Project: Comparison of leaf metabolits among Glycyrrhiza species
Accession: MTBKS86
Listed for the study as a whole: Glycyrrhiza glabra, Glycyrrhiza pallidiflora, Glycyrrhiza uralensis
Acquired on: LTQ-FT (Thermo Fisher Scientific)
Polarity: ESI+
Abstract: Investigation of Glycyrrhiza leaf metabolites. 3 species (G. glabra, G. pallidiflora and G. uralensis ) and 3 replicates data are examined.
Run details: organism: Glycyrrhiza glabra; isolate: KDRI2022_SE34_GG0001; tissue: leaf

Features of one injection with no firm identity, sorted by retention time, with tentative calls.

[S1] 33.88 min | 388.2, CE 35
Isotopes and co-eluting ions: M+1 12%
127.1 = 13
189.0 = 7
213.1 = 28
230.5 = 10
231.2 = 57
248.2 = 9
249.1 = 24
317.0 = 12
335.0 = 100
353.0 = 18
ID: Ion formula probably C17H26NO9+. This spectrum alone may not be enough to confirm it.

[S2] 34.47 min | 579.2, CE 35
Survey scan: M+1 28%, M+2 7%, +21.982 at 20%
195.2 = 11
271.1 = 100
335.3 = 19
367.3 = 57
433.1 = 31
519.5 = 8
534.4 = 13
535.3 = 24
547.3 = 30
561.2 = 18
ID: Ion formula probably C27H31O14+. This spectrum alone may not be enough to confirm it.

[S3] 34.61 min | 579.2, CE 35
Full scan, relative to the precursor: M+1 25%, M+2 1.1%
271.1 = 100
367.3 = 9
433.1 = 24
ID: Ion formula probably C27H31O14+. This spectrum alone may not be enough to confirm it.

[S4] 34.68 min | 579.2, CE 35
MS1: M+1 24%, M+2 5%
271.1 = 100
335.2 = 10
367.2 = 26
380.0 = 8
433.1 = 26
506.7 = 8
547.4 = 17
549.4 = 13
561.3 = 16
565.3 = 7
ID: Ion formula probably C27H31O14+. This spectrum alone may not be enough to confirm it.

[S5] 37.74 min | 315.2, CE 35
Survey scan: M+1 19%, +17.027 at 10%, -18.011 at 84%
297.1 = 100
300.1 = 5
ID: Ion formula probably C19H23O4+. This spectrum alone may not be enough to confirm it.

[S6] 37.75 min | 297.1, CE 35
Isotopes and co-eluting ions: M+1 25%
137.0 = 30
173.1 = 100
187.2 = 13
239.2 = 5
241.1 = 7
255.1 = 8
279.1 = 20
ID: Ion formula probably C19H21O3+. This spectrum alone may not be enough to confirm it.

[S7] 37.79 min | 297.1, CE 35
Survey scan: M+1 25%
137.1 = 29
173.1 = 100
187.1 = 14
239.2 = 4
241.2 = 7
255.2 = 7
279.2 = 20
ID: Ion formula probably C19H21O3+. This spectrum alone may not be enough to confirm it.

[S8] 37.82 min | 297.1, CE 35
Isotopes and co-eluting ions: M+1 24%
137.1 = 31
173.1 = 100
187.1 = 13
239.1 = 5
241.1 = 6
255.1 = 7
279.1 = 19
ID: Ion formula probably C19H21O3+. This spectrum alone may not be enough to confirm it.

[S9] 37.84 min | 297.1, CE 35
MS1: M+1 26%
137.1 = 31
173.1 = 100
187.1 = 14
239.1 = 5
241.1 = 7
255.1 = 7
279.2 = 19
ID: Ion formula probably C19H21O3+. This spectrum alone may not be enough to confirm it.

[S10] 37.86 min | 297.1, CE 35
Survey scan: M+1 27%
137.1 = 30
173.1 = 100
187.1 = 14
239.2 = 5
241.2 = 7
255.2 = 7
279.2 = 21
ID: Ion formula probably C19H21O3+. This spectrum alone may not be enough to confirm it.

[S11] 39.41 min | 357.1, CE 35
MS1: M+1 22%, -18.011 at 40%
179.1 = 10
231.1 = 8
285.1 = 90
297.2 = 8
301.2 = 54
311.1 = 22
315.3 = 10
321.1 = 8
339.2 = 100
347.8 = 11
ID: Ion formula probably C20H21O6+. This spectrum alone may not be enough to confirm it.

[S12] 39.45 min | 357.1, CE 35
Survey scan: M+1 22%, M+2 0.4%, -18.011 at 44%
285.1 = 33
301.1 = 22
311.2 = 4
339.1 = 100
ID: Ion formula probably C20H21O6+. This spectrum alone may not be enough to confirm it.

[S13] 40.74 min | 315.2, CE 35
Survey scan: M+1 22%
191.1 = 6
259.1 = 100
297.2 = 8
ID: Ion formula probably C19H23O4+. This spectrum alone may not be enough to confirm it.

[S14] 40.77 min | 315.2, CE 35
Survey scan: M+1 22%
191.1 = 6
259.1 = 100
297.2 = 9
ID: Ion formula probably C19H23O4+. This spectrum alone may not be enough to confirm it.
Structure candidates for C19H22O4 [M+H]+, most likely first: C=CC(C)(C)c1cc2cc3c(cc2oc1=O)OC(C(C)(C)O)C3: 0.40; C=CC(C)(C)c1cc2ccc3c(c2oc1=O)CC(C(C)(C)O)O3: 0.04; none of these: 0.56

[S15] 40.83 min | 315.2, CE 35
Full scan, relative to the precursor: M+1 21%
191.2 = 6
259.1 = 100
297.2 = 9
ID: Ion formula probably C19H23O4+. This spectrum alone may not be enough to confirm it.

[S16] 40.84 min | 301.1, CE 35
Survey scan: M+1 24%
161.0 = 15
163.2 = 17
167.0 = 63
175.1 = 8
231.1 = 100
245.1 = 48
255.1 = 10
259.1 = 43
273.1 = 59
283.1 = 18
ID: Ion formula probably C16H13O6+. This spectrum alone may not be enough to confirm it.

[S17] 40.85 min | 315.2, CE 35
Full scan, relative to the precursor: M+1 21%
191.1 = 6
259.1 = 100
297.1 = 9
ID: Ion formula probably C19H23O4+. This spectrum alone may not be enough to confirm it.
Structure candidates for C19H22O4 [M+H]+, most likely first: C=CC(C)(C)c1cc2cc3c(cc2oc1=O)OC(C(C)(C)O)C3: 0.36; C=CC(C)(C)c1cc2ccc3c(c2oc1=O)CC(C(C)(C)O)O3: 0.03; none of these: 0.61

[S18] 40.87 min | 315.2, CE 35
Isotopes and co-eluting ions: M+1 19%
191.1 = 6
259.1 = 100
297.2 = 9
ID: Ion formula probably C19H23O4+. This spectrum alone may not be enough to confirm it.

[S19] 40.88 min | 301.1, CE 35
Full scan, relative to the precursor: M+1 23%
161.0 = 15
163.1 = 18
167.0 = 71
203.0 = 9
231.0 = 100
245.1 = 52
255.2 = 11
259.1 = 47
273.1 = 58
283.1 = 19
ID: Ion formula probably C16H13O6+. This spectrum alone may not be enough to confirm it.

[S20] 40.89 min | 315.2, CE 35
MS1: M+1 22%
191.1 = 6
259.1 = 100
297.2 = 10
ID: Ion formula probably C19H23O4+. This spectrum alone may not be enough to confirm it.

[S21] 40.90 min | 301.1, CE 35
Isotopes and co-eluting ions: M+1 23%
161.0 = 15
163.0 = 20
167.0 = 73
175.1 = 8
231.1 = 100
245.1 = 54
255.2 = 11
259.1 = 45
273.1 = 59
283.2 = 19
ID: Ion formula probably C16H13O6+. This spectrum alone may not be enough to confirm it.

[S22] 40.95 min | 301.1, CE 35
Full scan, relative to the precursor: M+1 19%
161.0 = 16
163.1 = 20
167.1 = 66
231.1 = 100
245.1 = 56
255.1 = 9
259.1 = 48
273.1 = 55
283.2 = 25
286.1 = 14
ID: Ion formula probably C16H13O6+. This spectrum alone may not be enough to confirm it.

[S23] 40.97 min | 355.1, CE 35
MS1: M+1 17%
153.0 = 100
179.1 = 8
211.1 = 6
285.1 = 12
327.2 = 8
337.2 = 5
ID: Ion formula probably C20H19O6+. This spectrum alone may not be enough to confirm it.

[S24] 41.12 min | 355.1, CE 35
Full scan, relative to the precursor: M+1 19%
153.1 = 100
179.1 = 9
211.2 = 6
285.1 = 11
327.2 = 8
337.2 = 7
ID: Ion formula probably C20H19O6+. This spectrum alone may not be enough to confirm it.

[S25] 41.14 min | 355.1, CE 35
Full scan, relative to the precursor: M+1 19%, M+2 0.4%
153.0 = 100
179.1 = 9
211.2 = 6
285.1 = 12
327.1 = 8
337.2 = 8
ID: Ion formula probably C20H19O6+. This spectrum alone may not be enough to confirm it.

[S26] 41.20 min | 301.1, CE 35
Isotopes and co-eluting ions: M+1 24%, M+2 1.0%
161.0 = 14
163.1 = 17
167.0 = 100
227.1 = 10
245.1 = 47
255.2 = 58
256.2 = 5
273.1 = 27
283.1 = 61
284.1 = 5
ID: Ion formula probably C16H13O6+. This spectrum alone may not be enough to confirm it.

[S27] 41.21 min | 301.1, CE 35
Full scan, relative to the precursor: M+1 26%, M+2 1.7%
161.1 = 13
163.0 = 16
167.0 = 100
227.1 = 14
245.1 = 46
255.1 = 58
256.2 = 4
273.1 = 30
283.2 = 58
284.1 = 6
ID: Ion formula probably C16H13O6+. This spectrum alone may not be enough to confirm it.

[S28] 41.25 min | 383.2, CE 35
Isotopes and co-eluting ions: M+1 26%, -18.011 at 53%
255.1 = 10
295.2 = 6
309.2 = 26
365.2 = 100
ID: Ion formula probably C24H31O4+. This spectrum alone may not be enough to confirm it.

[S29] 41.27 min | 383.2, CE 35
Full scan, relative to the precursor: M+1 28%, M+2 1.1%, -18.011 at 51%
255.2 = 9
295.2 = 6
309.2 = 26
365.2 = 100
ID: Ion formula probably C24H31O4+. This spectrum alone may not be enough to confirm it.

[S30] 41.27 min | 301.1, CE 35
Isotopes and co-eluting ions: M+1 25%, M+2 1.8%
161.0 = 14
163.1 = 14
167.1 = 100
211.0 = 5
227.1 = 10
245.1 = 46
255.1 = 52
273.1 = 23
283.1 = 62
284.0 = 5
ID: Ion formula probably C16H13O6+. This spectrum alone may not be enough to confirm it.

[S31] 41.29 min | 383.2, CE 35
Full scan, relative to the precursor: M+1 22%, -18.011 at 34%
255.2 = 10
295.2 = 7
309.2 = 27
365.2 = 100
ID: Ion formula probably C24H31O4+. This spectrum alone may not be enough to confirm it.

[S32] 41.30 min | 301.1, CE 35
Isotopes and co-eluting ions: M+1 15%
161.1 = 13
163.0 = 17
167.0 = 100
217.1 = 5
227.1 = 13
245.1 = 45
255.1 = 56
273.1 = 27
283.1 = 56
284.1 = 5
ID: Ion formula probably C16H13O6+. This spectrum alone may not be enough to confirm it.

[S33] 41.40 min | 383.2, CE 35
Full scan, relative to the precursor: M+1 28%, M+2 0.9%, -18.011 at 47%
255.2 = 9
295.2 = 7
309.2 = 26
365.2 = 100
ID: Ion formula probably C24H31O4+. This spectrum alone may not be enough to confirm it.

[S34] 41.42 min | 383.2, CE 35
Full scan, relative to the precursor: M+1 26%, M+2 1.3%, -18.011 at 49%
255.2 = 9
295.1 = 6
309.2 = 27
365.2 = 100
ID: Ion formula probably C24H31O4+. This spectrum alone may not be enough to confirm it.
